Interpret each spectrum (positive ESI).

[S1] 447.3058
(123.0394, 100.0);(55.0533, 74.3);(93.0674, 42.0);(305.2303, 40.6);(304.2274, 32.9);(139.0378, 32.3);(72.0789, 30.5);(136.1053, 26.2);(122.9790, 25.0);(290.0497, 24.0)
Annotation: Low-mass fragments fit 55.0533 C4H7+. Formula: undetermined. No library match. Elutes at 261 s.

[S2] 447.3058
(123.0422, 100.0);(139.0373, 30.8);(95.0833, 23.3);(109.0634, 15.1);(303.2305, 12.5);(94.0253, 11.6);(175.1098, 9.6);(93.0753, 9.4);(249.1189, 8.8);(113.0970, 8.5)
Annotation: Low-mass fragments fit 113.0970 C7H13O+. Formula: undetermined. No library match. Elutes at 257 s.

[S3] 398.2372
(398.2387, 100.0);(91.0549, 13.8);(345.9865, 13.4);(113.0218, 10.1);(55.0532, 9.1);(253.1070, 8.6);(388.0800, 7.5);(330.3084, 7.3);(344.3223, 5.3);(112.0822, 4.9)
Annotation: Low-mass fragments fit 91.0549 C7H7+, 55.0532 C4H7+. Commonly read as 91.0549 (benzyl or tropylium), though other structures fit. Formula: undetermined. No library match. Elutes at 292 s.

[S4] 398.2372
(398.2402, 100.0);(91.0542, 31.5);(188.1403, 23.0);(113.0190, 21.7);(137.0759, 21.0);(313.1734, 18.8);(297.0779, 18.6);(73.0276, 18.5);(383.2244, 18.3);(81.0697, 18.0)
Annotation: Tentative composition C21H33N3NaO3+. This ion alone may not settle the call. Elutes at 286 s.
Peak formulas, by exact mass: 73.0276 C3H5O2+; 81.0697 C6H9+; 91.0542 C7H7+; 398.2402 C21H33N3NaO3+ (precursor)

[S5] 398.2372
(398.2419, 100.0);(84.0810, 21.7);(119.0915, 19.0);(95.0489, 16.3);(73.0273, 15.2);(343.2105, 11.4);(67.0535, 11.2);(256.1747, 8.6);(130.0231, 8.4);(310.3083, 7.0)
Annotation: Tentative composition C21H33N3NaO3+. This ion alone may not settle the call. Elutes at 285 s.
Peak formulas, by exact mass: 67.0535 C5H7+; 73.0273 C3H5O2+; 84.0810 C5H10N+; 95.0489 C6H7O+; 398.2419 C21H33N3NaO3+ (precursor)

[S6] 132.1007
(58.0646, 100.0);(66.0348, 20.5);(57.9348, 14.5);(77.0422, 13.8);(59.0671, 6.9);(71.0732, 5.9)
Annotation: C6H14NO2+; most likely C6H13NO2 as [M+H]+. No structure assigned. Elutes at 293 s.
Peak formulas, by exact mass: 58.0646 C3H8N+ loss of C3H6O2; 66.0348 C4H4N+ loss of C2H10O2

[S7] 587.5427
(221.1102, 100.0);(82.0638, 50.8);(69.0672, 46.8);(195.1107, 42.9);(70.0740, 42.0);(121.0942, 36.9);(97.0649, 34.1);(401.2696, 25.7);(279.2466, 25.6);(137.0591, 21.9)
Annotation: Tentative composition C36H72N2NaO2+. This ion alone may not settle the call. Elutes at 280 s.

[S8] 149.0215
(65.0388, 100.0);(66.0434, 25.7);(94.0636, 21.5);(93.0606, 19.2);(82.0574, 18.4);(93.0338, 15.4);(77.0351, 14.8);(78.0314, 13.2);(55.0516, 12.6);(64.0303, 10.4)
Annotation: Ion formula C8H5O3+; adduct and structure open. This scan alone may not settle the call. Elutes at 274 s.
Peak formulas, by exact mass: 65.0388 C5H5+ loss of C3O3; 93.0338 C6H5O+ loss of C2O2

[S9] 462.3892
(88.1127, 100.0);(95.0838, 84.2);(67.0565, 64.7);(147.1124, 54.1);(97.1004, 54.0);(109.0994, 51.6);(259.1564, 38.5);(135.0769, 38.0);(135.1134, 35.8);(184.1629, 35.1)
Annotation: Tentative composition C29H52NO3+. Some main peaks are unassigned, so the spectrum may be mixed. Elutes at 267 s.

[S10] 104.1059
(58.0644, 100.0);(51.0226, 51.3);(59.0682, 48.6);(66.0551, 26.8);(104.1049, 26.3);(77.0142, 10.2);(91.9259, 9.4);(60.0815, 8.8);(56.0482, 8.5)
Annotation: Ion formula C5H14NO+; adduct and structure open. Elutes at 282 s.

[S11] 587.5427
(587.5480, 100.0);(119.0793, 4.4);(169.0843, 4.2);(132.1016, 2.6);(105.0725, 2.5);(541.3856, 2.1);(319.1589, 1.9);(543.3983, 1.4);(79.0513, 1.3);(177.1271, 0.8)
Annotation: Ion formula C36H72N2NaO2+; adduct and structure open. This ion alone may not settle the call. Elutes at 286 s.

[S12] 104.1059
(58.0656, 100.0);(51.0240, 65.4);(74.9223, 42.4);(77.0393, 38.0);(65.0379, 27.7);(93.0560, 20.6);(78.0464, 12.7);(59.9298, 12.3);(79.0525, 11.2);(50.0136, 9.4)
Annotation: Ion formula C5H14NO+; adduct and structure open. This scan alone may not settle the call. Elutes at 260 s.

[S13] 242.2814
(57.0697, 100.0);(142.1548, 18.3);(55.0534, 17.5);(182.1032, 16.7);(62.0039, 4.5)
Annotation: Tentative composition C16H36N+. Elutes at 288 s.
Peak formulas, by exact mass: 55.0534 C4H7+ loss of C12H29N; 57.0697 C4H9+ loss of C12H27N

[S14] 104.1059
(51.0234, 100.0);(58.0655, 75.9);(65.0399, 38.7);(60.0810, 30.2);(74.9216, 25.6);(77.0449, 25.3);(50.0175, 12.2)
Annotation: Ion formula C5H14NO+; adduct and structure open. Elutes at 258 s.

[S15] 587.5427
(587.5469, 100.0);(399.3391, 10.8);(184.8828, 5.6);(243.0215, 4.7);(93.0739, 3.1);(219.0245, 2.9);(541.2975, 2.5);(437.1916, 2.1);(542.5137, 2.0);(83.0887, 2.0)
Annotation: Ion formula C36H72N2NaO2+; adduct and structure open. This ion alone may not settle the call. Elutes at 285 s.

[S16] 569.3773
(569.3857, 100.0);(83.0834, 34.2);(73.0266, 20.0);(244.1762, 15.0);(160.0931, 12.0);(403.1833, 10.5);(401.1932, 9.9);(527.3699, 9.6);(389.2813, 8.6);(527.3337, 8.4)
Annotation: Tentative composition C30H58NaO6S+. This ion alone may not settle the call. Elutes at 291 s.

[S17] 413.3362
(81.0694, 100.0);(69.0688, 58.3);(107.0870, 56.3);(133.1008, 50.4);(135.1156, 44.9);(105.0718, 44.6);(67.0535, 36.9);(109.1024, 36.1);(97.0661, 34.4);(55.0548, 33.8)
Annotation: Tentative composition C28H45O2+. This scan alone may not settle the call. Elutes at 263 s.
Structure candidates for C28H44O2 [M+H]+, most likely first: 35% 1alpha-hydroxyvitamin D2, C=C1C(=CC=C2CCCC3(C)C2CCC3C(C)C=CC(C)C(C)C)CC(O)CC1O; 6% zymosterol intermediate 1b, CC(C)=CCCC(C)C1CCC2C3=C(CCC21C)C1(C)CCC(O)C(C=O)C1CC3; 3% 3beta-hydroxyergosta-8,24(28)-dien-7-one, C=C(CCC(C)C1CCC2C3=C(CCC21C)C1(C)CCC(O)CC1CC3=O)C(C)C; 56% something else
Peak formulas, by exact mass: 55.0548 C4H7+; 67.0535 C5H7+; 69.0688 C5H9+; 81.0694 C6H9+; 97.0661 C6H9O+; 109.1024 C8H13+; 133.1008 C10H13+; 135.1156 C10H15+

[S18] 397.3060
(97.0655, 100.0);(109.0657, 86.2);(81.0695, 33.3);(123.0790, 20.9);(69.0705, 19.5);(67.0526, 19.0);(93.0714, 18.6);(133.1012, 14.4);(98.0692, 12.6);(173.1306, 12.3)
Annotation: Low-mass fragments fit 133.1012 C10H13+, 109.0657 C7H9O+, 69.0705 C5H9+. Formula: undetermined. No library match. Elutes at 262 s.

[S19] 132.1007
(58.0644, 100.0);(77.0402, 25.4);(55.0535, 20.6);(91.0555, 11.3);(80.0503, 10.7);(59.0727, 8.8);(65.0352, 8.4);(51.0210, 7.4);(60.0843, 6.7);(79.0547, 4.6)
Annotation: C6H14NO2+; most likely C6H13NO2 as [M+H]+. No structure assigned. Elutes at 268 s.
Structure candidates, most likely first: 32% Alanine betaine, CC(C(=O)[O-])[N+](C)(C)C as [M+H]+; 7% (2-methoxy-2-oxoethyl)-trimethylazanium, COC(=O)C[N+](C)(C)C as [M]+; 4% Beta-alanine betaine, C[N+](C)(C)CCC(=O)[O-] as [M+H]+; 4% (3-hydroxy-2-oxopropyl)-trimethylazanium, C[N+](C)(C)CC(=O)CO as [M]+; 53% something else
Peak formulas, by exact mass: 55.0535 C4H7+ loss of C2H7NO2; 58.0644 C3H8N+ loss of C3H6O2; 79.0547 C6H7+ loss of 2 H2O + NH3; 80.0503 C5H6N+ loss of CH8O2

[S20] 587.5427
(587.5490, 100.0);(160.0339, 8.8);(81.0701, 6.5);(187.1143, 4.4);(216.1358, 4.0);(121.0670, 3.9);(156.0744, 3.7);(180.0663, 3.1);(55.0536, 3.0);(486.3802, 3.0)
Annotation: Ion formula C36H72N2NaO2+; adduct and structure open. This ion alone may not settle the call. Elutes at 283 s.

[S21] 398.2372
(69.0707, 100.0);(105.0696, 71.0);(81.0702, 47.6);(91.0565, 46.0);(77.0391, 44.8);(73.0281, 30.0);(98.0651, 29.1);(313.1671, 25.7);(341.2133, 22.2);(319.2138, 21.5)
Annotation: Low-mass fragments fit 105.0696 C8H9+, 81.0702 C6H9+, 77.0391 C6H5+, 73.0281 C3H5O2+, 69.0707 C5H9+. Tentative formulas, best first: C21H36NO4S+ (82% of fragment height). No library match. Elutes at 279 s.

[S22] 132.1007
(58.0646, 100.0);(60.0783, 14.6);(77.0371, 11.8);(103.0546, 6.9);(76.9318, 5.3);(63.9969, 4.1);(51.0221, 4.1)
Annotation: Ion formula C6H14NO2+; adduct and structure open. This scan alone may not settle the call. Elutes at 277 s.
Structure candidates, most likely first: 26% Alanine betaine, CC(C(=O)[O-])[N+](C)(C)C as [M+H]+; 5% (2-methoxy-2-oxoethyl)-trimethylazanium, COC(=O)C[N+](C)(C)C as [M]+; 4% Beta-alanine betaine, C[N+](C)(C)CCC(=O)[O-] as [M+H]+; 3% (3-hydroxy-2-oxopropyl)-trimethylazanium, C[N+](C)(C)CC(=O)CO as [M]+; 62% something else
Peak formulas, by exact mass: 51.0221 C4H3+ loss of C2H11NO2; 58.0646 C3H8N+ loss of C3H6O2

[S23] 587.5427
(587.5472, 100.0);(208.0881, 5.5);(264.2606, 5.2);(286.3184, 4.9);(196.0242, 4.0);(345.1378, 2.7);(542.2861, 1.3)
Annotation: Ion formula C36H72N2NaO2+; adduct and structure open. This ion alone may not settle the call. Elutes at 287 s.

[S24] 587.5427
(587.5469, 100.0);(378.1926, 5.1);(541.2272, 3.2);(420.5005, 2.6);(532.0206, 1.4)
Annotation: Ion formula C36H72N2NaO2+; adduct and structure open. This ion alone may not settle the call. Elutes at 289 s.

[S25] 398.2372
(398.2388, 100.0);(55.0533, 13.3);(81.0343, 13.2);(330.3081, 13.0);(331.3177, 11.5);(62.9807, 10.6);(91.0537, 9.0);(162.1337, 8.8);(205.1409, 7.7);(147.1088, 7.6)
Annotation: Low-mass fragments fit 81.0343 C5H5O+, 55.0533 C4H7+. Formula: undetermined. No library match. Elutes at 292 s.

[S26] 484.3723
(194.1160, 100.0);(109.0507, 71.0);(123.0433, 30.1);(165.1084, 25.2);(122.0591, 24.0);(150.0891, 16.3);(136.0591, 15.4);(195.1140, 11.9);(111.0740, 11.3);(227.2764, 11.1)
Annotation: Formula: undetermined. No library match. Elutes at 267 s.

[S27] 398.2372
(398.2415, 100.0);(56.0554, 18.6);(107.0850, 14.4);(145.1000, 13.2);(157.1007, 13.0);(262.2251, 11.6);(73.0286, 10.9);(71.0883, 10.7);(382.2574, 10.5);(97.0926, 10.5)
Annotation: Low-mass fragments fit 73.0286 C3H5O2+. Formula: undetermined. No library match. Elutes at 277 s.

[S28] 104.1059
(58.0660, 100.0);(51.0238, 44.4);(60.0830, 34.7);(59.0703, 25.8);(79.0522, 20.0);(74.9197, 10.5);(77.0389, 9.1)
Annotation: Ion formula C5H14NO+; adduct and structure open. This scan alone may not settle the call. Elutes at 272 s.

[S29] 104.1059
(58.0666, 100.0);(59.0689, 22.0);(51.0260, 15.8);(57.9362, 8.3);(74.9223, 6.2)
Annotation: Ion formula C5H14NO+; adduct and structure open. This scan alone may not settle the call. Elutes at 279 s.
Peak formulas, by exact mass: 58.0666 C3H8N+ loss of C2H6O

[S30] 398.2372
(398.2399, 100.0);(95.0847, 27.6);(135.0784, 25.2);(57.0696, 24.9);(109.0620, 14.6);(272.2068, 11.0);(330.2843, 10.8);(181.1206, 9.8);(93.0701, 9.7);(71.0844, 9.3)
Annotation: Low-mass fragments fit 93.0701 C7H9+, 71.0844 C5H11+, 57.0696 C4H9+. Formula: undetermined. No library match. Elutes at 278 s.

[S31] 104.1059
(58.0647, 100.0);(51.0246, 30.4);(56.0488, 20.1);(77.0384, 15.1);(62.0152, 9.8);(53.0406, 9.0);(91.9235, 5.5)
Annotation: [M]+ of C5H14NO, probably Choline, C[N+](C)(C)CCO. This scan alone may not settle the call. Elutes at 264 s.
Structure candidates for C5H14NO [M]+, most likely first: 77% Choline, C[N+](C)(C)CCO; 23% something else
Peak formulas, by exact mass: 56.0488 C3H6N+ loss of C2H8O; 58.0647 C3H8N+ dimethyliminium

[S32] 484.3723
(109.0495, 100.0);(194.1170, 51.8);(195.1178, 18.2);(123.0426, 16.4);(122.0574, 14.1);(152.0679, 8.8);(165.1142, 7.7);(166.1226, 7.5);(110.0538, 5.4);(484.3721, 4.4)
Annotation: Tentative formulas, best first: C26H50N3O5+ (80% of fragment height). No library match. Elutes at 266 s.

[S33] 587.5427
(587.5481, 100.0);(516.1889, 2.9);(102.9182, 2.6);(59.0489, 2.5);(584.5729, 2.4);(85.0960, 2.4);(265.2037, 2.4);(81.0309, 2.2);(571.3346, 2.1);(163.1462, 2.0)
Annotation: Ion formula C36H72N2NaO2+; adduct and structure open. This ion alone may not settle the call. Elutes at 292 s.

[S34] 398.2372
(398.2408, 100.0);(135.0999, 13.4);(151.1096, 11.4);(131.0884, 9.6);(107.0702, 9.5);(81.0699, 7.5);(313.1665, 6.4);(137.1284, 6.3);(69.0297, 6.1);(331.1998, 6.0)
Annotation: Tentative composition C21H33N3NaO3+. This ion alone may not settle the call. Elutes at 287 s.
Peak formulas, by exact mass: 81.0699 C6H9+; 107.0702 C4H11O3+; 151.1096 C8H16NaO+; 398.2408 C21H33N3NaO3+ (precursor)

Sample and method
Organism listed for the study: Marine sponges, algae and tunicates
Study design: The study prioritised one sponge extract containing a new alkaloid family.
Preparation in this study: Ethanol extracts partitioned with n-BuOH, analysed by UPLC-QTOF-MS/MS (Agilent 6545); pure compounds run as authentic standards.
Method: UPLC-QTOF MS/MS, Agilent 6545
Material: marine sponge n-BuOH extract
Extract: n-BuOH partition of EtOH extract
Study: Marine Specimens Lab
